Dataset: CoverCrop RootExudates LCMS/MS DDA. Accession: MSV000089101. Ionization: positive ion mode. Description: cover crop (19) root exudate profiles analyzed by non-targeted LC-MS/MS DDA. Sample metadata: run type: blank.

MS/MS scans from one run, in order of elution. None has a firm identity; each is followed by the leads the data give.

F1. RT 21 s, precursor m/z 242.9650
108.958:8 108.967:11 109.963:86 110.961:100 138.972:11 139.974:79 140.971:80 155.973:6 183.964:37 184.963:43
Reads as inorganic or metal-containing ion.

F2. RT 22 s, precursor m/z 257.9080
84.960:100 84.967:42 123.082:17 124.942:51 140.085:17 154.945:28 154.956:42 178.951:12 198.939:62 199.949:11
Reads as inorganic or metal-containing ion.

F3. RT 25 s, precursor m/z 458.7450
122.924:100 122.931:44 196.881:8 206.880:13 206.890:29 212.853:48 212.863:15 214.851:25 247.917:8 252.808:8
Reads as inorganic or metal-containing ion.

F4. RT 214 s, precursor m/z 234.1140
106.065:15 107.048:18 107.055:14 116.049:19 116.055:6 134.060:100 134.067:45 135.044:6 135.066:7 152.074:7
Ion formula probably C13H16NO3+.
Peak assignments: 135.044 = C8H7O2+ loss of C5H9NO; 134.060 = C8H8NO+; 116.049 = C8H6N+; 107.048 = C7H7O+; 106.065 = C7H8N+

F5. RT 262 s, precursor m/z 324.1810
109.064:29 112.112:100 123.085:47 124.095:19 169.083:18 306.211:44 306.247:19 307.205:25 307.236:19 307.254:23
Ion formula probably C17H26NO5+. The call may need more than this one scan.

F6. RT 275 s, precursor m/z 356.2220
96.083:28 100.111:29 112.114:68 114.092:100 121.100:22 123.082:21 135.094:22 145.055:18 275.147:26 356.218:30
Ion formula probably C22H30NO3+. Some main peaks are unassigned, so the spectrum may be mixed.

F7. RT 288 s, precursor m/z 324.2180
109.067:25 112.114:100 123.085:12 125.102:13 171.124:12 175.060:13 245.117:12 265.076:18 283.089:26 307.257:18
Ion formula probably C18H30NO4+. Some main peaks are unassigned, so the spectrum may be mixed.

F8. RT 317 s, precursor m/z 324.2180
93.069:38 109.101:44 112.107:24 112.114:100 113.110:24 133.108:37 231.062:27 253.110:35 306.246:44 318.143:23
Ion formula probably C18H30NO4+. A better scan would help confirm this. Some main peaks are unassigned, so the spectrum may be mixed.

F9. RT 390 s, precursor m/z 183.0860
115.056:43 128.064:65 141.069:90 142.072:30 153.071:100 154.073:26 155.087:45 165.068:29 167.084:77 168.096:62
Ion formula probably C6H15O6+. Some main peaks are unassigned, so the spectrum may be mixed.

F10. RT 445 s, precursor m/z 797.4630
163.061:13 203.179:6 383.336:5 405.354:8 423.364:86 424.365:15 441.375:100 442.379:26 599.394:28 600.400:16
[M+H]+ of C42H68O14; a weak lead is Soyasaponin III, CC1(C)CC(O)C2(C)CCC3(C)C(=CCC4C5(C)CCC(OC6OC(C(=O)O)C(O)C(O)C6OC6OC(CO)C(O)C(O)C6O)C(C)(CO)C5CCC43C)C2C1 or something close to it.
Peak assignments: 441.375 = C30H49O2+; 423.364 = C30H47O+; 203.179 = C15H23+; 163.061 = C6H11O5+
Candidates for C42H68O14 [M+H]+, with the chance of each: Soyasaponin III, CC1(C)CC(O)C2(C)CCC3(C)C(=CCC4C5(C)CCC(OC6OC(C(=O)O)C(O)C(O)C6OC6OC(CO)C(O)C(O)C6O)C(C)(CO)C5CCC43C)C2C1: 0.64; CC1(C)CC2C3=CCC4C5(C)CCC(OC6OC(C(=O)O)C(O)C(O)C6OC6OC(CO)C(O)C(O)C6O)C(C)(CO)C5CCC4(C)C3(C)CCC2(C)CC1O: 0.07; other: 0.29

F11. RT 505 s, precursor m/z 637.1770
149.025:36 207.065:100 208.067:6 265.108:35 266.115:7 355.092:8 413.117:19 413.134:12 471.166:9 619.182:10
Ion formula probably C29H33O16+.
Peak assignments: 471.166 = C25H27O9+; 413.134 = C26H21O5+; 265.108 = C14H17O5+; 207.065 = C11H11O4+

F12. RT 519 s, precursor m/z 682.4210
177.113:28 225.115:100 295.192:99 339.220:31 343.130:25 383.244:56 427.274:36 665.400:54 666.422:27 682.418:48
Ion formula probably C29H64NO16+. The call may need more than this one scan.
Peak assignments: 682.418 = C29H64NO16+ precursor; 665.400 = C29H61O16+ loss of NH3; 295.192 = C17H27O4+; 177.113 = C8H17O4+

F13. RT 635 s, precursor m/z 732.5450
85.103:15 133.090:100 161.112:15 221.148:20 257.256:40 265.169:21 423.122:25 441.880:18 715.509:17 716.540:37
Ion formula probably C36H78NO13+.

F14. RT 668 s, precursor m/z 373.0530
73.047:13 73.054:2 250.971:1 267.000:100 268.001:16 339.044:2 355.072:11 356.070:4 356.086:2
Reads as siloxane background ion.

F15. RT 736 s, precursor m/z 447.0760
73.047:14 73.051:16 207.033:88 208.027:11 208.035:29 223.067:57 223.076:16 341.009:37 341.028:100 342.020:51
Reads as siloxane background ion. A better scan would help confirm this.

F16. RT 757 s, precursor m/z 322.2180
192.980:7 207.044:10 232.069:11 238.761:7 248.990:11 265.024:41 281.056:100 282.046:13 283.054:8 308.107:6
Reads as siloxane background ion. A better scan would help confirm this.

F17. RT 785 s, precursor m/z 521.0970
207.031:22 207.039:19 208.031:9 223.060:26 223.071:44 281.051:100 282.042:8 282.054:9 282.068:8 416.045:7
Reads as siloxane background ion. A better scan would help confirm this.

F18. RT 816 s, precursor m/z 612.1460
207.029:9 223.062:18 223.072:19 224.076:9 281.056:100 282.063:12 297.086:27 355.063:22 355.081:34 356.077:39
Reads as siloxane background ion. A better scan would help confirm this.

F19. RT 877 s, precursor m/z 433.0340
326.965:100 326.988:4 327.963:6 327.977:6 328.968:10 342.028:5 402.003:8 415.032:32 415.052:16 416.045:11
Reads as inorganic or metal-containing ion. A better scan would help confirm this.

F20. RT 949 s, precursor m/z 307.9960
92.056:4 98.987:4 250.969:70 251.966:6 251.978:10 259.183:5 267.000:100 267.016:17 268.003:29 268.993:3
Reads as siloxane background ion.

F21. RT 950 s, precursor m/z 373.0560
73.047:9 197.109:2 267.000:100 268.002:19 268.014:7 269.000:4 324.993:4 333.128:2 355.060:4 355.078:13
Reads as siloxane background ion.
